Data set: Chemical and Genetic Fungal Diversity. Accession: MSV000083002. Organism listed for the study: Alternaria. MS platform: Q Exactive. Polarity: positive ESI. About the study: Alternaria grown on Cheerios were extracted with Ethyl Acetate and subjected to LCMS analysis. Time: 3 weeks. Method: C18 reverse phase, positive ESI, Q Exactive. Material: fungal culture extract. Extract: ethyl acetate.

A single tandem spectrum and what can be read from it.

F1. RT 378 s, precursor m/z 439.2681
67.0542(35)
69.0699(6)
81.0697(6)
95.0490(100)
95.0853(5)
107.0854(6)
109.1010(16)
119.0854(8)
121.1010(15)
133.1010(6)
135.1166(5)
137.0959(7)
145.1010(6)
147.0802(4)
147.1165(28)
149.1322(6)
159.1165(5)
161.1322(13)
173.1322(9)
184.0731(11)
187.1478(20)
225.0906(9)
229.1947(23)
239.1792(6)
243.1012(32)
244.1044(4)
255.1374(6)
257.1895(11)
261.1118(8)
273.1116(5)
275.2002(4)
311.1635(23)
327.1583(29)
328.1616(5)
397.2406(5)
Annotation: Ion C24H39O7+, likely [M+H]+ of C24H38O7; structure open. Estimated probability 0.75.
Chance of each structure for C24H38O7 [M+H]+: C=CC1(C)CC(=O)C2(O)C(C)(O1)C(OC(=O)CCC)C(O)C1C(C)(C)CCC(O)C12C (0.20); C=CC1(C)CC(=O)C2(O)C(C)(O1)C(O)C(OC1CCCO1)C1C(C)(C)CCC(O)C12C (0.04); other (0.76)
Annotated peaks: 67.0542 = C5H7+; 69.0699 = C5H9+; 81.0697 = C6H9+; 95.0490 = C6H7O+; 95.0853 = C7H11+; 107.0854 = C8H11+; 109.1010 = C8H13+; 119.0854 = C9H11+; 121.1010 = C9H13+; 133.1010 = C10H13+; 135.1166 = C10H15+; 137.0959 = C9H13O+; 145.1010 = C11H13+; 147.0802 = C10H11O+; 147.1165 = C11H15+; 149.1322 = C11H17+; 159.1165 = C12H15+; 161.1322 = C12H17+; 173.1322 = C13H17+; 184.0731 = C9H12O4+•; 187.1478 = C14H19+; 225.0906 = C15H13O2+; 229.1947 = C17H25+; 239.1792 = C18H23+; 257.1895 = C18H25O+; 275.2002 = C18H27O2+
